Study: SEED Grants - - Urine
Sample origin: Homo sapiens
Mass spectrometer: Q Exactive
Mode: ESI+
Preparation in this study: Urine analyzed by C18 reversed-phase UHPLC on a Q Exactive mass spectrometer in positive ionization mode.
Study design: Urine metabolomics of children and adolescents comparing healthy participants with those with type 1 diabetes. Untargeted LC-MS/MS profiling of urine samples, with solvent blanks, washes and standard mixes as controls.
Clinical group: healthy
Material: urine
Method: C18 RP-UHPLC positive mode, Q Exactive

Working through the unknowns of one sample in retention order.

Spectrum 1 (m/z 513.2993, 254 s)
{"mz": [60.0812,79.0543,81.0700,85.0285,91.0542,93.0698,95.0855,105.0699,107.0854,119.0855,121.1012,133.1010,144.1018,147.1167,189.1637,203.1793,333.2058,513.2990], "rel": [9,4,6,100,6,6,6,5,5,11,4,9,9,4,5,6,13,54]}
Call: Fragments with one fitting formula: 144.1018 C7H14NO2+, 133.1010 C10H13+, 119.0855 C9H11+, 105.0699 C8H9+, 95.0855 C7H11+, 93.0698 C7H9+, 91.0542 C7H7+, 85.0285 C4H5O2+, 81.0700 C6H9+, 60.0812 C3H10N+. Formula candidates: C26H45N2O6S+ (100% of fragment height). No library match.

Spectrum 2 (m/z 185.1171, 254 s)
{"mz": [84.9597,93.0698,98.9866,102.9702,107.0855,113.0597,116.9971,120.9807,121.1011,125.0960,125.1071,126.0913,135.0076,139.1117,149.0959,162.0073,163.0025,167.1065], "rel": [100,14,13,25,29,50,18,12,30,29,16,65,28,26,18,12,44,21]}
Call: Tentative composition C10H17O3+. Some main peaks are unassigned, so the spectrum may be mixed.

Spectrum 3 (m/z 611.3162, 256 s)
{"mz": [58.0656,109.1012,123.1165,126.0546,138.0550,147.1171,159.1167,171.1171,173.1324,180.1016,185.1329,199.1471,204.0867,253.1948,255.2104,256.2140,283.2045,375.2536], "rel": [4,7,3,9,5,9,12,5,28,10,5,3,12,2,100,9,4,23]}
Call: Fragments with one fitting formula: 173.1324 C13H17+, 159.1167 C12H15+, 147.1171 C11H15+, 138.0550 C7H8NO2+, 109.1012 C8H13+. Formula candidates: C30H47N2O11+ (100% of fragment height). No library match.

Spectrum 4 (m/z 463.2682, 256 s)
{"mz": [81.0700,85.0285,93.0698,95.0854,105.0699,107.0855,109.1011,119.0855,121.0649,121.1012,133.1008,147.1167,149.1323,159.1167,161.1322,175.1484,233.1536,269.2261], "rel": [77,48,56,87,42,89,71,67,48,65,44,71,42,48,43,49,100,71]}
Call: Tentative composition C26H39O7+. Confidence 0.59.
Peak formulas, by exact mass: 81.0700: C6H9+; 85.0285: C4H5O2+; 93.0698: C7H9+; 95.0854: C7H11+; 105.0699: C8H9+; 107.0855: C8H11+; 109.1011: C8H13+; 119.0855: C9H11+; 121.0649: C8H9O+; 121.1012: C9H13+; 133.1008: C10H13+; 147.1167: C11H15+; 149.1323: C11H17+; 159.1167: C12H15+; 161.1322: C12H17+; 175.1484: C13H19+; 233.1536: C15H21O2+; 269.2261: C20H29+

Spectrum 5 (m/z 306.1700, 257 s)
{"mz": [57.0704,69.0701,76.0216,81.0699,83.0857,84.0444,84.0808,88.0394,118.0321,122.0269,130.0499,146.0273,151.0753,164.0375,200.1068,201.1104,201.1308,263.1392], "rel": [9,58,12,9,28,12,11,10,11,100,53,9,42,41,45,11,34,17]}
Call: Fragments with one fitting formula: 130.0499 C5H8NO3+, 88.0394 C3H6NO2+, 84.0808 C5H10N+, 84.0444 C4H6NO+, 83.0857 C6H11+, 81.0699 C6H9+, 69.0701 C5H9+, 57.0704 C4H9+. No formula scored well. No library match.

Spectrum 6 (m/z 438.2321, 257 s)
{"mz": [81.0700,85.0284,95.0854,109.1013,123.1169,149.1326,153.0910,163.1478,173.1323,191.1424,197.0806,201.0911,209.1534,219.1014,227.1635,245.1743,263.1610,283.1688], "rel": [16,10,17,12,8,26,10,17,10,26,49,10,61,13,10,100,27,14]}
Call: C19H36NO10+; most likely C19H32O10 as [M+NH4]+. No structure assigned. This scan alone may not settle the call. Confidence 0.87.
Peak formulas, by exact mass: 81.0700: C6H9+; 85.0284: C4H5O2+; 95.0854: C7H11+; 109.1013: C8H13+; 123.1169: C9H15+; 149.1326: C11H17+; 153.0910: C9H13O2+; 163.1478: C12H19+; 173.1323: C13H17+; 191.1424: C13H19O+; 197.0806: C10H13O4+; 201.0911: C13H13O2+; 209.1534: C13H21O2+; 219.1014: C13H15O3+; 227.1635: C13H23O3+; 245.1743: C13H25O4+

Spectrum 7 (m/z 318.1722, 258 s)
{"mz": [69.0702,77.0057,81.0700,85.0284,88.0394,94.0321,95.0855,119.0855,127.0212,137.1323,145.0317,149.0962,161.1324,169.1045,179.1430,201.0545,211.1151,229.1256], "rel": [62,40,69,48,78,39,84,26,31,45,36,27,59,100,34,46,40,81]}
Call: C15H28NO4S+; most likely C15H27NO4S as [M+H]+. No structure assigned. Confidence 0.74.
Peak formulas, by exact mass: 69.0702: C5H9+; 77.0057: C2H5OS+; 81.0700: C6H9+; 85.0284: C4H5O2+; 88.0394: C3H6NO2+; 94.0321: C2H8NOS+; 95.0855: C7H11+; 119.0855: C9H11+; 127.0212: C6H7OS+; 137.1323: C10H17+; 145.0317: C6H9O2S+; 149.0962: C10H13O+; 161.1324: C12H17+; 169.1045: C10H17S+; 179.1430: C12H19O+; 211.1151: C12H19OS+; 229.1256: C12H21O2S+ (loss of C3H7NO2)
Chance of each structure for C15H27NO4S [M+H]+: CCCCCCC=CCC(CC(=O)O)SCC(N)C(=O)O (in silico): 0.05; CCCCCCCC1CC(SCC(N)C(=O)O)CC(=O)O1 (in silico): 0.05; not listed: 0.90

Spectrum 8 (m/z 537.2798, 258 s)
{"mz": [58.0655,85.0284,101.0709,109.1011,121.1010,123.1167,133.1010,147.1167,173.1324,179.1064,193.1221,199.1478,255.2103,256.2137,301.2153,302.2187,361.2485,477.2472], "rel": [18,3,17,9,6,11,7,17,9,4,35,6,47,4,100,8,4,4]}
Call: Fragments with one fitting formula: 173.1324 C13H17+, 147.1167 C11H15+, 133.1010 C10H13+, 123.1167 C9H15+, 121.1010 C9H13+, 109.1011 C8H13+, 101.0709 C4H9N2O+, 58.0655 C3H8N+. Formula candidates: C27H41N2O9+ (100% of fragment height). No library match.

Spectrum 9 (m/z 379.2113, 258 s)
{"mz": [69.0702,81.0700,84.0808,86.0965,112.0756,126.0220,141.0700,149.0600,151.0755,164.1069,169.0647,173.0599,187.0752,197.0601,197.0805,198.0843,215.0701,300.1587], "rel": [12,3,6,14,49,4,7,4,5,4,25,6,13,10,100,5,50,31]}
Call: Fragments with one fitting formula: 141.0700 C11H9+, 112.0756 C6H10NO+, 86.0965 C5H12N+, 84.0808 C5H10N+, 69.0702 C5H9+. No formula scored well. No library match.

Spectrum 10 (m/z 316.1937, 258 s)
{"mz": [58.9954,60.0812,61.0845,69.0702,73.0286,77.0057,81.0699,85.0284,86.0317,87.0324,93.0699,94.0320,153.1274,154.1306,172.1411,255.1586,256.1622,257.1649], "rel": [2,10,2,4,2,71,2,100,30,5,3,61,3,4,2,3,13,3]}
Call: Formula candidates: C16H30NO3S+ (66% of fragment height). The first would be C16H29NO3S as [M+H]+. Under C16H30NO3S+: main product ions: 94.0320 C2H8NOS+, 85.0284 C4H5O2+, 77.0057 C2H5OS+, 60.0812 C3H10N+. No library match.

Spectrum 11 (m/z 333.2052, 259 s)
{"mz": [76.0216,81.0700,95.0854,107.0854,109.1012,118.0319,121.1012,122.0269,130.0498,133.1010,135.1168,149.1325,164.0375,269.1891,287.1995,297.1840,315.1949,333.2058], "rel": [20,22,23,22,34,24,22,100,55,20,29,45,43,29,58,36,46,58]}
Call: Composition C20H29O4+; not identified further. Confidence 1.00.
Peak formulas, by exact mass: 81.0700: C6H9+; 95.0854: C7H11+; 107.0854: C8H11+; 109.1012: C8H13+; 121.1012: C9H13+; 133.1010: C10H13+; 135.1168: C10H15+; 149.1325: C11H17+; 269.1891: C19H25O+ (loss of CH2O2 + H2O); 287.1995: C19H27O2+ (loss of CH2O2); 297.1840: C20H25O2+ (loss of 2 H2O); 315.1949: C20H27O3+ (loss of H2O); 333.2058: C20H29O4+ (precursor)

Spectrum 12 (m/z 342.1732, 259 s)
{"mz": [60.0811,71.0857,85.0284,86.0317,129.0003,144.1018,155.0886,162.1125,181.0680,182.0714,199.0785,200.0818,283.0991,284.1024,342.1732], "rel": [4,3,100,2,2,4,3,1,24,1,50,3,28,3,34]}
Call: Neutral losses: C3H9N to 283.0991. Formula candidates: C17H28NO4S+ (87% of fragment height). The first would be C17H27NO4S as [M+H]+. Under C17H28NO4S+: fragments: 283.0991 C14H19O4S+, 199.0785 C10H15O2S+, 181.0680 C10H13OS+, 85.0284 C4H5O2+, 60.0811 C3H10N+. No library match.

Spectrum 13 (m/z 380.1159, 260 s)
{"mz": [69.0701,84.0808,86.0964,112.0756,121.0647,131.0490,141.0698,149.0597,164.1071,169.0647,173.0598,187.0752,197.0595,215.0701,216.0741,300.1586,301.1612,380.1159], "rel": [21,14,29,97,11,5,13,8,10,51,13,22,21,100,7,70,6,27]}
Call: C18H22NO6S+; most likely C18H21NO6S as [M+H]+. No structure assigned. Confidence 0.72.
Peak formulas, by exact mass: 69.0701: C5H9+; 84.0808: C5H10N+; 86.0964: C5H12N+; 112.0756: C6H10NO+; 121.0647: C8H9O+; 131.0490: C9H7O+; 141.0698: C11H9+; 149.0597: C9H9O2+; 164.1071: C10H14NO+; 169.0647: C12H9O+; 173.0598: C11H9O2+; 187.0752: C12H11O2+; 197.0595: C13H9O2+; 215.0701: C13H11O3+; 300.1586: C18H22NO3+ (loss of SO3); 380.1159: C18H22NO6S+ (precursor)
Chance of each structure for C18H21NO6S [M+H]+: O=C(C=CC=CC=Cc1ccc(OS(=O)(=O)O)c(O)c1)N1CCCCC1 (in silico): 0.05; O=C(C=CC=CC=Cc1ccc(O)c(OS(=O)(=O)O)c1)N1CCCCC1 (in silico): 0.05; not listed: 0.90

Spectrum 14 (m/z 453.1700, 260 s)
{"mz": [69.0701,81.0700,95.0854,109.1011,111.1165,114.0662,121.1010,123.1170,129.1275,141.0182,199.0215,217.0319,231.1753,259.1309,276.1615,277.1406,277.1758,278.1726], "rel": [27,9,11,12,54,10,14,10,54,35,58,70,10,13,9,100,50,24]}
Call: Tentative composition C20H30NaO10+. This scan alone may not settle the call. Confidence 0.74.
Peak formulas, by exact mass: 69.0701: C5H9+; 81.0700: C6H9+; 95.0854: C7H11+; 109.1011: C8H13+; 111.1165: C8H15+; 121.1010: C9H13+; 123.1170: C9H15+; 129.1275: C8H17O+; 141.0182: C6H5O4+; 199.0215: C6H8NaO6+; 217.0319: C6H10NaO7+; 231.1753: C16H23O+; 259.1309: C14H20NaO3+; 277.1406: C14H22NaO4+

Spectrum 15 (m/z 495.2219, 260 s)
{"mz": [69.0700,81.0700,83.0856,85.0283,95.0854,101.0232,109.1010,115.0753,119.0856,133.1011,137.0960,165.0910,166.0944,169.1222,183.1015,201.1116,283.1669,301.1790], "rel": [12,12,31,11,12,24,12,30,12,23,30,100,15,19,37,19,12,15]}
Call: Tentative composition C25H35O10+. Confidence 0.87.
Peak formulas, by exact mass: 69.0700: C5H9+; 81.0700: C6H9+; 83.0856: C6H11+; 85.0283: C4H5O2+; 95.0854: C7H11+; 101.0232: C4H5O3+; 109.1010: C8H13+; 115.0753: C6H11O2+; 119.0856: C9H11+; 133.1011: C10H13+; 137.0960: C9H13O+; 165.0910: C10H13O2+; 169.1222: C10H17O2+; 183.1015: C10H15O3+; 201.1116: C10H17O4+; 301.1790: C19H25O3+

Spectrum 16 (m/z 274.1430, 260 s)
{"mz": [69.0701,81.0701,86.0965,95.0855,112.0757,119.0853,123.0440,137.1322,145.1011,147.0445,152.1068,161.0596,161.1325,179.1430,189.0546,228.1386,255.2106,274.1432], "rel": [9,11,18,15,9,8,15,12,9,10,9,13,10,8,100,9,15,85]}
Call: [M+H]+ of C16H19NO3; a weak lead is O=C(C=CC=Cc1ccc(O)c(O)c1)N1CCCCC1 or something close to it. This scan alone may not settle the call. Confidence 0.51.
Peak formulas, by exact mass: 69.0701: C5H9+; 81.0701: C6H9+; 86.0965: C5H12N+; 95.0855: C7H11+; 112.0757: C6H10NO+; 119.0853: C9H11+; 123.0440: C7H7O2+; 137.1322: C10H17+; 145.1011: C11H13+; 147.0445: C9H7O2+; 152.1068: C9H14NO+; 161.0596: C10H9O2+; 161.1325: C12H17+; 189.0546: C11H9O3+ (loss of C5H11N); 228.1386: C15H18NO+ (loss of CH2O2); 274.1432: C16H20NO3+ (precursor)
Chance of each structure for C16H19NO3 [M+H]+: O=C(C=CC=Cc1ccc(O)c(O)c1)N1CCCCC1: 0.33; not listed: 0.67

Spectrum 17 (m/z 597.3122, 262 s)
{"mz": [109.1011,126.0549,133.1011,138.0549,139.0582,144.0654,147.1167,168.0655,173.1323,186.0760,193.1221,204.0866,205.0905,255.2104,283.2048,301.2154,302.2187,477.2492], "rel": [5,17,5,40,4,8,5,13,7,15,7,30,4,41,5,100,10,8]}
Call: Fragments with one fitting formula: 173.1323 C13H17+, 168.0655 C8H10NO3+, 144.0654 C6H10NO3+, 138.0549 C7H8NO2+, 126.0549 C6H8NO2+, 109.1011 C8H13+. Formula candidates: C28H45N4O10+ (97% of fragment height). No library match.

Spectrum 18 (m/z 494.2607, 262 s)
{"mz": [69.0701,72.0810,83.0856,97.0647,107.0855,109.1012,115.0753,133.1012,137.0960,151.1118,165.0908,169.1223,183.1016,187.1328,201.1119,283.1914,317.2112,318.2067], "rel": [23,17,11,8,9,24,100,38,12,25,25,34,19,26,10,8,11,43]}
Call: Tentative composition C22H40NO11+. Confidence 0.77.
Peak formulas, by exact mass: 69.0701: C5H9+; 83.0856: C6H11+; 97.0647: C6H9O+; 107.0855: C8H11+; 109.1012: C8H13+; 115.0753: C6H11O2+; 133.1012: C10H13+; 137.0960: C9H13O+; 151.1118: C10H15O+; 165.0908: C10H13O2+; 169.1223: C10H17O2+; 183.1016: C10H15O3+; 187.1328: C10H19O3+; 201.1119: C10H17O4+; 283.1914: C16H27O4+; 317.2112: C20H29O3+; 318.2067: C19H28NO3+

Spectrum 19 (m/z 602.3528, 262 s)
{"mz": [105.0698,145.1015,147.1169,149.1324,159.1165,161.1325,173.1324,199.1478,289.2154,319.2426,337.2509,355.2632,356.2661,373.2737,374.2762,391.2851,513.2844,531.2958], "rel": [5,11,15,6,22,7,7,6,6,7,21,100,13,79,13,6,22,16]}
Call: Composition C30H52NO11+; not identified further. Likely class: Steroids and steroid derivatives. Confidence 1.00.
Peak formulas, by exact mass: 105.0698: C8H9+; 145.1015: C11H13+; 147.1169: C11H15+; 149.1324: C11H17+; 159.1165: C12H15+; 161.1325: C12H17+; 173.1324: C13H17+; 199.1478: C15H19+; 289.2154: C19H29O2+; 319.2426: C24H31+; 373.2737: C24H37O3+; 391.2851: C24H39O4+; 513.2844: C30H41O7+ (loss of H11NO4); 531.2958: C30H43O8+ (loss of H9NO3)

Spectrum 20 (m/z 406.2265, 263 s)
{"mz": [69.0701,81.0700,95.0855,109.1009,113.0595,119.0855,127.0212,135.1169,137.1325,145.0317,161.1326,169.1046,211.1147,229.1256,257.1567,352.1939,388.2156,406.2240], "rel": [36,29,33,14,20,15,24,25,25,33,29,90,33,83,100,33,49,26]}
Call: Neutral losses: H2O to 388.2156, 3 H2O to 352.1939. Fragments with one fitting formula: 161.1326 C12H17+, 137.1325 C10H17+, 135.1169 C10H15+, 119.0855 C9H11+, 109.1009 C8H13+, 95.0855 C7H11+, 81.0700 C6H9+, 69.0701 C5H9+. No formula scored well. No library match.

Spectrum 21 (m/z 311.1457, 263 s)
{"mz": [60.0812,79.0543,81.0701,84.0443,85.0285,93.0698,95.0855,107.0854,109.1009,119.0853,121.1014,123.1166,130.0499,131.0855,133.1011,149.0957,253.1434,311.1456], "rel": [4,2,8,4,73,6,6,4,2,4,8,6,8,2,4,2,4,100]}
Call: Tentative composition C14H24NaO6+. Another ion of the same compound would help confirm this. Confidence 0.59.
Peak formulas, by exact mass: 81.0701: C6H9+; 85.0285: C4H5O2+; 93.0698: C7H9+; 95.0855: C7H11+; 107.0854: C8H11+; 119.0853: C9H11+; 121.1014: C9H13+; 123.1166: C9H15+; 133.1011: C10H13+; 253.1434: C14H21O4+ (loss of H3NaO2); 311.1456: C14H24NaO6+ (precursor)

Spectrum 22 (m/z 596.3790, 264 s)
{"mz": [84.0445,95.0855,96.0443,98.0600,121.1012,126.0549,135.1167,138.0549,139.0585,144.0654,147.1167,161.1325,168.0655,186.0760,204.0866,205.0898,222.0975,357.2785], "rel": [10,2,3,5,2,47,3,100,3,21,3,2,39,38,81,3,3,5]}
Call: [M+H]+ of C32H53NO9; a weak lead is CC(=O)NC1C(OC2CC3C4CCC(C(C)CCC(=O)O)C4(C)CCC3C3(C)CCC(O)CC23)OC(CO)C(O)C1O or something close to it. Confidence 0.52.
Peak formulas, by exact mass: 84.0445: C4H6NO+; 98.0600: C5H8NO+; 126.0549: C6H8NO2+; 138.0549: C7H8NO2+; 144.0654: C6H10NO3+; 168.0655: C8H10NO3+; 186.0760: C8H12NO4+; 204.0866: C8H14NO5+; 357.2785: C24H37O2+
Chance of each structure for C32H53NO9 [M+H]+: CC(=O)NC1C(OC2CC3C4CCC(C(C)CCC(=O)O)C4(C)CCC3C3(C)CCC(O)CC23)OC(CO)C(O)C1O: 0.11; CC(=O)NC1C(OC2CCC3(C)C(C2)CC(O)C2C3CCC3(C)C(C(C)CCC(=O)O)CCC23)OC(CO)C(O)C1O: 0.08; CC(=O)NC1C(OC2CC3CC(O)CCC3(C)C3CCC4(C)C(C(C)CCC(=O)O)CCC4C23)OC(CO)C(O)C1O: 0.05; CC(=O)NC1C(OC2CCC3(C)C(CCC4C3CC(O)C3(C)C(C(C)CCC(=O)O)CCC43)C2)OC(CO)C(O)C1O: 0.05; CC(=O)NC1C(OC2CCC3(C)C(C2)C(O)CC2C4CCC(C(C)CCC(=O)O)C4(C)CCC23)OC(CO)C(O)C1O: 0.04; not listed: 0.67

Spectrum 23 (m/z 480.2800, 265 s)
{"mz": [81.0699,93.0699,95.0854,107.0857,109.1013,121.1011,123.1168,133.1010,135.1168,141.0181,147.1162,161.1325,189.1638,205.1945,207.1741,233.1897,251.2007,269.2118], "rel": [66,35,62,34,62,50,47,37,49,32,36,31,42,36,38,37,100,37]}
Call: Tentative composition C22H42NO10+. This scan alone may not settle the call. Confidence 0.71.
Peak formulas, by exact mass: 81.0699: C6H9+; 93.0699: C7H9+; 95.0854: C7H11+; 107.0857: C8H11+; 109.1013: C8H13+; 121.1011: C9H13+; 123.1168: C9H15+; 133.1010: C10H13+; 135.1168: C10H15+; 141.0181: C6H5O4+; 147.1162: C11H15+; 161.1325: C12H17+; 189.1638: C14H21+; 205.1945: C15H25+; 207.1741: C14H23O+; 233.1897: C16H25O+; 251.2007: C16H27O2+; 269.2118: C16H29O3+

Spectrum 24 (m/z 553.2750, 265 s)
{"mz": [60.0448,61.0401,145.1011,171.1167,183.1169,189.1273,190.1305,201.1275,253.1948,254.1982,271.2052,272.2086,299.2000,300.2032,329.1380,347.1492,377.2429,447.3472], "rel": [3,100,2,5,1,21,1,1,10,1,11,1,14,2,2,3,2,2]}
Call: Formula candidates: C27H41N2O10+ (97% of fragment height). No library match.

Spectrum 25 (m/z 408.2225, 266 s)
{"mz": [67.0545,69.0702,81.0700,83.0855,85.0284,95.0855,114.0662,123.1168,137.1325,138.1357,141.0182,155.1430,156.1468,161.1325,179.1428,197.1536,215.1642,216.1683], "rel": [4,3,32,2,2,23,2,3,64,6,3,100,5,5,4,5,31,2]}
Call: C18H34NO9+; most likely C18H30O9 as [M+NH4]+. No structure assigned. Confidence 0.82.
Peak formulas, by exact mass: 67.0545: C5H7+; 81.0700: C6H9+; 95.0855: C7H11+; 137.1325: C10H17+; 155.1430: C10H19O+; 161.1325: C12H17+; 197.1536: C12H21O2+; 215.1642: C12H23O3+
